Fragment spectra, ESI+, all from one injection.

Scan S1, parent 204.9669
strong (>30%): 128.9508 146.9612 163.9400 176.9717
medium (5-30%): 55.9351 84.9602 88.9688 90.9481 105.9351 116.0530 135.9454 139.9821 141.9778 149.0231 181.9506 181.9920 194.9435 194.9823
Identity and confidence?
Likely inorganic or metal-containing ion. Elutes at 66 s.

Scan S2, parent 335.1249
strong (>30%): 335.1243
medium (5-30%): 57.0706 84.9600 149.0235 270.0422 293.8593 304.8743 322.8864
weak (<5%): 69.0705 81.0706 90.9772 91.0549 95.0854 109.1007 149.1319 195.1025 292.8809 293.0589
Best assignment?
Ion formula probably C19H20NaO4+. Elutes at 66 s.

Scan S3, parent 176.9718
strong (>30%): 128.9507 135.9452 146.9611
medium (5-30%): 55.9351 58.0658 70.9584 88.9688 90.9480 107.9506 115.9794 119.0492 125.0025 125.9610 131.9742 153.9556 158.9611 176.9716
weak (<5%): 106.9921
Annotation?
Likely inorganic or metal-containing ion. Elutes at 66 s.

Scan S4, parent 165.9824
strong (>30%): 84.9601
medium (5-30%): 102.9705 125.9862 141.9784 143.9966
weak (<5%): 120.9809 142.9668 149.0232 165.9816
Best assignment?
Likely inorganic or metal-containing ion. Elutes at 67 s.

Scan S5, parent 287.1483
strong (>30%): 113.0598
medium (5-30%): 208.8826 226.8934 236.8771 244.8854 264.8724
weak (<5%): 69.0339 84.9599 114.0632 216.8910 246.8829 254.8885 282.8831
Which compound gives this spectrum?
[M+H]+ of C14H22O6; best candidate, uncertain: C=C(C)C(=O)OCCOCCOCCOC(=O)C(=C)C. Elutes at 67 s.
Assigned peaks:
  113.0598 C6H9O2+ (loss of C8H14O4)
  69.0339 C4H5O+
Possible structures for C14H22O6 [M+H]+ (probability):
  C=C(C)C(=O)OCCOCCOCCOC(=O)C(=C)C (64%)
  other (36%)

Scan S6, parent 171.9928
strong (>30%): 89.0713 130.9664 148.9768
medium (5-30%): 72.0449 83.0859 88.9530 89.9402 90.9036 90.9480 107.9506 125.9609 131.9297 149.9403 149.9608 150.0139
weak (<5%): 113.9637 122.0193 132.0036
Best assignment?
Likely inorganic or metal-containing ion. Elutes at 67 s.

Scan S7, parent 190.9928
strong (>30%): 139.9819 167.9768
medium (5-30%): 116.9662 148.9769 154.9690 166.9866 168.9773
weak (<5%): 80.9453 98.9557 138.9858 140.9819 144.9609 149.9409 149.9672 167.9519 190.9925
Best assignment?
Likely inorganic or metal-containing ion. Elutes at 68 s.

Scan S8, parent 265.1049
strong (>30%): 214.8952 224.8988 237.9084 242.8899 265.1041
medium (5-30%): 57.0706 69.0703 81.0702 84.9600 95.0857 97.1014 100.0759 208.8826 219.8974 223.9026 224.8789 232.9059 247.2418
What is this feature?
Likely formula C12H18O5 ([M+Na]+, ion C12H18NaO5+). Much of the strong signal is not assigned to this ion. Elutes at 68 s.

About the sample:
Mass spectrometer: Q Exactive
Preparation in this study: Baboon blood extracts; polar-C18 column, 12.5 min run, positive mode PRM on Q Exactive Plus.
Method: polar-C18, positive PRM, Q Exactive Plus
Run type: standard
Dataset: Massive UTEP BB Pos PRM 04192019
Accession: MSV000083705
